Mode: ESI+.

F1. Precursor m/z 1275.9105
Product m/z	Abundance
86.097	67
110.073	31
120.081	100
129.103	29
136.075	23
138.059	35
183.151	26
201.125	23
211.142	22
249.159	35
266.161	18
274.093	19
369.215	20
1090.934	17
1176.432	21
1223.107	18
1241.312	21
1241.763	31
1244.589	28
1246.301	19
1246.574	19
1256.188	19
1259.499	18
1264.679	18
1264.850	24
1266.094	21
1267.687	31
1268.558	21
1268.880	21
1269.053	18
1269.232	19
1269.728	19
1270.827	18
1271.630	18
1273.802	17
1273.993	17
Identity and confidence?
Low-mass fragments fit 120.081 C8H10N+, 86.097 C5H12N+. Often a marker: 120.081 (phenylalanine immonium), 86.097 (leucine or isoleucine immonium); isomers are possible. No formula scored well. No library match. tR 452 s.

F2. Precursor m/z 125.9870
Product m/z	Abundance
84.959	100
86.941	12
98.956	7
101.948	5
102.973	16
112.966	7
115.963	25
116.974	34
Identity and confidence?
Reads as inorganic or metal-containing ion. (p = 0.80). tR 450 s.

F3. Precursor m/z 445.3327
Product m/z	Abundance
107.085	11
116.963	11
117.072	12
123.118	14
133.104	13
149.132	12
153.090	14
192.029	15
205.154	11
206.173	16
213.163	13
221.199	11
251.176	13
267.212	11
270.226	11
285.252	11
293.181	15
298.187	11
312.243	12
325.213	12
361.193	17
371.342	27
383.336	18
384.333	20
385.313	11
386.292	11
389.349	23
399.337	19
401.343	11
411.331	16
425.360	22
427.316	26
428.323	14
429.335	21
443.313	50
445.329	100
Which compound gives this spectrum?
Precursor loses CO2 to 401.343, C2H4O2 to 385.313. Low-mass fragments fit 123.118 C9H15+. No formula scored well. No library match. tR 312 s.

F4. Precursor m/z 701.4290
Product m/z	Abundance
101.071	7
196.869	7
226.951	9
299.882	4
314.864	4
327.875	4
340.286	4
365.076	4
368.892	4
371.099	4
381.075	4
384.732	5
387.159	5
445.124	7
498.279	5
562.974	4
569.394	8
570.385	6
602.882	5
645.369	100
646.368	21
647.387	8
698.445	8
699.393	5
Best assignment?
Precursor loses C4H8 to 645.369. Low-mass fragments fit 101.071 C4H9N2O+. No formula scored well. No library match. tR 427 s.

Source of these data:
Sample origin: Homo sapiens
MS platform: maXis
Preparation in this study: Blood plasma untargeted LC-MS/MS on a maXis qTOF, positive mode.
Method: LC-MS/MS positive mode maXis
Material: blood plasma
Treatment: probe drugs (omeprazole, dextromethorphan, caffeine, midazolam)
Time: 240 min after dosing
Clinical group: before antibiotics
Data set: INN - Drug Metabolism Blood
